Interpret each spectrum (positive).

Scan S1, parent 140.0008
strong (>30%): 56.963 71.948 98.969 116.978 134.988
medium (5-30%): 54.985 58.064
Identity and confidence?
Reads as inorganic or metal-containing ion. Observed at 9 s.

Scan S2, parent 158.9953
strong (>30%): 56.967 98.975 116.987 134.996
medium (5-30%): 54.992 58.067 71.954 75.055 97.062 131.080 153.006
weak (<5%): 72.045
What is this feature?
Reads as inorganic or metal-containing ion. Observed at 13 s.

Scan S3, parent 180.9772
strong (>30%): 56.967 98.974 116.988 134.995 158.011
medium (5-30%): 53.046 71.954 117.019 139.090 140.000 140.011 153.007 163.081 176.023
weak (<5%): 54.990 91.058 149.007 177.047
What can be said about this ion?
Likely calcium adduct ion: CaC4H6O4Na+. Observed at 14 s.

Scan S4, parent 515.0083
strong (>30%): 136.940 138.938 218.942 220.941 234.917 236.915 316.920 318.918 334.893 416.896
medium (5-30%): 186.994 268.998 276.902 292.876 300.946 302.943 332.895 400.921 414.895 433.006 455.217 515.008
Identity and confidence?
Reads as inorganic or metal-containing ion. Observed at 23 s.

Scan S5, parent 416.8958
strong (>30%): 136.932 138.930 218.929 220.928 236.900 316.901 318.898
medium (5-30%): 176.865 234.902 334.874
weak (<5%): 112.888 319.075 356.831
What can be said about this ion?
Reads as inorganic or metal-containing ion. Observed at 24 s.

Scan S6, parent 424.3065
strong (>30%): 335.237 [C24H31O+ (H11NO4 lost)] 353.248 [C24H33O2+ (H9NO3 lost)] 371.259 [C24H35O3+ (2 H2O + NH3 lost)] 389.268 [C24H37O4+ (H2O + NH3 lost)] 424.306 [C24H42NO5+ (precursor)]
medium (5-30%): 235.148 236.913 245.154 253.158 271.169 297.184 317.227 318.919 407.280 [C24H39O5+ (NH3 lost)]
weak (<5%): 218.942 220.940 225.163 227.143 285.182 307.244 316.919 416.897
Annotation?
Tentatively 7-Ketodeoxycholic acid, CC(CCC(=O)O)C1CCC2C3C(=O)CC4CC(O)CCC4(C)C3CC(O)C12C (C24H38O5, [M+NH4]+). Observed at 24 s.
Structure candidates for C24H38O5 [M+NH4]+, most likely first: 7-Ketodeoxycholic acid, CC(CCC(=O)O)C1CCC2C3C(=O)CC4CC(O)CCC4(C)C3CC(O)C12C: 64%; other: 36%

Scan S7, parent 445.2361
strong (>30%): 353.247 371.258 [C24H35O3+ (H3KO2 lost)] 389.268 [C24H37O4+ (HKO lost)] 445.235 [C24H38KO5+ (precursor)]
medium (5-30%): 235.148 [C18H19+] 245.152 [C16H21O2+] 271.170 [C18H23O2+] 317.226 [C19H34KO+] 335.237 [C24H31O+] 407.279 424.305
weak (<5%): 183.116 197.132 209.133 [C16H17+] 227.142 243.138 [C16H19O2+] 253.158 [C13H26KO2+] 285.184 297.185 307.238 311.205 318.920
What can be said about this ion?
Tentatively 7-Ketodeoxycholic acid, CC(CCC(=O)O)C1CCC2C3C(=O)CC4CC(O)CCC4(C)C3CC(O)C12C (C24H38O5, [M+K]+). Another ion of the same compound would help confirm this. Observed at 24 s.

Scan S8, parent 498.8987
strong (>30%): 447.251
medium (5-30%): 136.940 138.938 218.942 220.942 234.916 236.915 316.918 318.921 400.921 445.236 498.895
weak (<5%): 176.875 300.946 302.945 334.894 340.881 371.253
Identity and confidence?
Reads as inorganic or metal-containing ion. A better scan would help confirm this. Observed at 25 s.

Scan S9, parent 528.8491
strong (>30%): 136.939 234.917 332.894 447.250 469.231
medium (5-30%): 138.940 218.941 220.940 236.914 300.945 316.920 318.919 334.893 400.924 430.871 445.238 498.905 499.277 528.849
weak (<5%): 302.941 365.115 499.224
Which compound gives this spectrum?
Reads as inorganic or metal-containing ion. A better scan would help confirm this. Observed at 25 s.

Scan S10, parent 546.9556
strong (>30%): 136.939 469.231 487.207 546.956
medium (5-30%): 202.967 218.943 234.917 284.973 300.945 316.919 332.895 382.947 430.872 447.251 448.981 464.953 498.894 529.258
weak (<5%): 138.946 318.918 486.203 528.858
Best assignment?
Reads as inorganic or metal-containing ion. A better scan would help confirm this. Observed at 25 s.

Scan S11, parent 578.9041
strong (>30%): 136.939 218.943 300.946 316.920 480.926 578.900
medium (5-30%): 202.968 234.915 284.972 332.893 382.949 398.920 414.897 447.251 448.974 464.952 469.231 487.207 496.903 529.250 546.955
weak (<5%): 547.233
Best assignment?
Reads as inorganic or metal-containing ion. Observed at 25 s.

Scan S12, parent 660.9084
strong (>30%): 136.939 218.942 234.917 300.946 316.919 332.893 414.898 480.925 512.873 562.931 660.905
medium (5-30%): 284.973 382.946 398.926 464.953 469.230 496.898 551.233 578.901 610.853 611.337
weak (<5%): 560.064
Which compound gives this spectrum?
Reads as inorganic or metal-containing ion. Observed at 26 s.

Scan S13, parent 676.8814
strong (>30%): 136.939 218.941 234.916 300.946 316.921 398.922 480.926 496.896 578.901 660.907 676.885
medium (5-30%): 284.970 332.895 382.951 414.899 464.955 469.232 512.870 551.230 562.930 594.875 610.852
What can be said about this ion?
Reads as inorganic or metal-containing ion. Observed at 26 s.

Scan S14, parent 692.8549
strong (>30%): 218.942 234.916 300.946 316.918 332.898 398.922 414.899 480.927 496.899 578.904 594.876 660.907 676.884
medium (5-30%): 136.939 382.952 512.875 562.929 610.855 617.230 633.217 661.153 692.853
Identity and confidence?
Reads as inorganic or metal-containing ion. Observed at 26 s.

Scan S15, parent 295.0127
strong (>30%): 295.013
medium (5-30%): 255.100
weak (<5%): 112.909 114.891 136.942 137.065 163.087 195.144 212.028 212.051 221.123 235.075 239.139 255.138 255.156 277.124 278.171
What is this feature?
Reads as inorganic or metal-containing ion. A better scan would help confirm this. Observed at 27 s.

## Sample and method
Source: Mus musculus
Treatment: maternal control diet, no BPA
Time: 10 months
Material: plasma
Study: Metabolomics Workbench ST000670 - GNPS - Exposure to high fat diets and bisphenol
